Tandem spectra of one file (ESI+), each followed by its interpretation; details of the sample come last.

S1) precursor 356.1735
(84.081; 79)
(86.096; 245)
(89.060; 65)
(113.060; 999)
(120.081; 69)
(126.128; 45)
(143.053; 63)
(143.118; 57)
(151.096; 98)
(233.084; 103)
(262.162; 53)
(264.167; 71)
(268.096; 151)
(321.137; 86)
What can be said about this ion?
Small ions: 120.081 C8H10N+, 89.060 C4H9O2+, 86.096 C5H12N+, 84.081 C5H10N+. Commonly read as 86.096 (leucine or isoleucine immonium), though other structures fit. Retention time: 161 s.

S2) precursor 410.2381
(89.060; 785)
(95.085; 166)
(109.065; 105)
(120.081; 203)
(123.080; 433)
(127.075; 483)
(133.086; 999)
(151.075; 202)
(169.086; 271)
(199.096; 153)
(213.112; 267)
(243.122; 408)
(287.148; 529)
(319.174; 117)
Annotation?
Precursor loses C3H9NO2 to 319.174. Small ions: 120.081 C8H10N+, 95.085 C7H11+, 89.060 C4H9O2+. Commonly read as 120.081 (phenylalanine immonium), 89.060 (polyethylene glycol unit), though other structures fit. Retention time: 162 s.

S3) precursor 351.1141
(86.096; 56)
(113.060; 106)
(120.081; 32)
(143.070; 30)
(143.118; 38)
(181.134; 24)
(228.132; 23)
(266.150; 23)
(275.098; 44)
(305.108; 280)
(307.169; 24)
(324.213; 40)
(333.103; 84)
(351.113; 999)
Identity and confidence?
Precursor loses H2O to 333.103, CH2O2 to 305.108. Formula candidates: C17H17F2N2O4+ (score 0.53, explains 83%). The first would be C17H16F2N2O4 as [M+H]+. Under C17H17F2N2O4+: main product ions: 333.103 C17H15F2N2O3+, 305.108 C16H15F2N2O2+, 275.098 C15H13F2N2O+, 143.070 C7H11O3+, 113.060 C6H9O2+, 86.096 C5H12N+. Retention time: 163 s.

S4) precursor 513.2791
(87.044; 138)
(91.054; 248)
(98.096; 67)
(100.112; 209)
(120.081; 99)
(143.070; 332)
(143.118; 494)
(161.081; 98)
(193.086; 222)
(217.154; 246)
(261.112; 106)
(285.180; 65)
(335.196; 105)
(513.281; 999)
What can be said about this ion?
Small ions: 120.081 C8H10N+, 100.112 C6H14N+, 98.096 C6H12N+, 91.054 C7H7+, 87.044 C4H7O2+. Commonly read as 120.081 (phenylalanine immonium), 91.054 (benzyl or tropylium), though other structures fit. Formula candidates: C25H41N2O9+ (score 0.45, explains 100%). Retention time: 165 s.

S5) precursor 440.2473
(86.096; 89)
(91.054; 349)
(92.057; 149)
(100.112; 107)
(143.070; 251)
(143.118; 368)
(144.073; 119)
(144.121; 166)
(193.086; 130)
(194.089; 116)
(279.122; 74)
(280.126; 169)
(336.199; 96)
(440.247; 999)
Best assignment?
Tentative composition C19H38NO10+. This scan alone may not settle the call. Retention time: 168 s.

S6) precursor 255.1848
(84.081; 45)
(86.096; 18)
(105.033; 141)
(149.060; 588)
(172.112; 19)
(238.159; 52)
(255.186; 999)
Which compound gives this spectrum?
Ion formula C17H23N2+; adduct and structure open. This scan alone may not settle the call. Retention time: 170 s.

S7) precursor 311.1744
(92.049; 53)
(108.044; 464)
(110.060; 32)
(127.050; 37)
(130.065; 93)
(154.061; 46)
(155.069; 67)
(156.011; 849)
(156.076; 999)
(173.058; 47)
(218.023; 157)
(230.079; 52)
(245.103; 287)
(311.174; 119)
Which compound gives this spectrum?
Small ions: 130.065 C9H8N+, 92.049 C6H6N+. Retention time: 170 s.

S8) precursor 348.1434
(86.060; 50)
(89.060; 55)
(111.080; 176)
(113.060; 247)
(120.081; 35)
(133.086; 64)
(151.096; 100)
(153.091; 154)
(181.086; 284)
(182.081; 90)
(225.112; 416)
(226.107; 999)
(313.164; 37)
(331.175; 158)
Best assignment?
C18H22NO6+; most likely C18H21NO6 as [M+H]+. No structure assigned. Retention time: 171 s.
Assigned peaks: 86.060 C4H8NO+; 89.060 C4H9O2+; 111.080 C7H11O+; 113.060 C6H9O2+; 133.086 C6H13O3+; 151.096 C6H15O4+; 153.091 C9H13O2+; 181.086 C10H13O3+; 182.081 C9H12NO3+; 225.112 C12H17O4+; 226.107 C11H16NO4+

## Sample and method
Source: Homo sapiens
Mass spectrometer: Q Exactive
Study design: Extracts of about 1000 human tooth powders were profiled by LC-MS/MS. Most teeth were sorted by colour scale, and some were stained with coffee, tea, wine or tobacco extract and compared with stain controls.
Run details: method: C18 reverse phase, ESI positive, Q Exactive; clinical group: no disease reported; extract: methanol-water (1:1); material: tooth powder
Project: phase2 1000 teeth
Tags: Teeth, Stains
